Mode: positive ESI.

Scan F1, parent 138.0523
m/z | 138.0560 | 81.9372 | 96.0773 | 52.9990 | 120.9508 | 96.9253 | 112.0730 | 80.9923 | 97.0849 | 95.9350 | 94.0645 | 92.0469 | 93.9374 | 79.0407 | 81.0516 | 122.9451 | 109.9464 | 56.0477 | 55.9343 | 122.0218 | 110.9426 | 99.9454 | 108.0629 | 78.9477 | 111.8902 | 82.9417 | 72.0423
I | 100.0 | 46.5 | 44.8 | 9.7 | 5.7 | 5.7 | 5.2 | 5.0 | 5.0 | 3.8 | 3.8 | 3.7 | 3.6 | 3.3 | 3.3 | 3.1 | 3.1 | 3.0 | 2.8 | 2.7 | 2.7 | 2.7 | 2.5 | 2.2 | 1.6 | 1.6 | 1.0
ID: Ion formula probably C7H8NO2+. Observed at 0.1 min.

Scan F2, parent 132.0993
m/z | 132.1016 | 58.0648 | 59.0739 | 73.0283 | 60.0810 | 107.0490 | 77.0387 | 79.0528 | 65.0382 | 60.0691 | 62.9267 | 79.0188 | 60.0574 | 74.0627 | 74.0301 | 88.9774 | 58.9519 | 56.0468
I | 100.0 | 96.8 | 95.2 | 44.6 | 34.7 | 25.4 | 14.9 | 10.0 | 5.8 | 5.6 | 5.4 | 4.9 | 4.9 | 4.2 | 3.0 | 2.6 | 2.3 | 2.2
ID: Low-mass fragments fit 60.0810 C3H10N+, 58.0648 C3H8N+. No formula scored well. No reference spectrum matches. Observed at 0.3 min.

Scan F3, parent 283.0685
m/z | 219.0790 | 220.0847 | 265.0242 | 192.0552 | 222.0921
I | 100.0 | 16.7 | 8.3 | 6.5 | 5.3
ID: Tentative formulas, best first: C11H17NaO5P+ (score 0.11, explains 76%). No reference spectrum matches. Observed at 0.4 min.

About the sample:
Source: Antarctic bacteria
MS platform: Agilent QTOF
Preparation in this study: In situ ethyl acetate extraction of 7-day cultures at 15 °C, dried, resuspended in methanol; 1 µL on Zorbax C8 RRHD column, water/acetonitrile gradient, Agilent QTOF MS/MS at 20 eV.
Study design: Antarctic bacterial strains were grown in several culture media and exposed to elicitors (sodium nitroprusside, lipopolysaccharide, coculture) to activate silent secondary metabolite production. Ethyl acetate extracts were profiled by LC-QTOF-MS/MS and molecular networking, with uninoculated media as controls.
Treatment: sodium nitroprusside (SNP)
Medium: CGA
Title: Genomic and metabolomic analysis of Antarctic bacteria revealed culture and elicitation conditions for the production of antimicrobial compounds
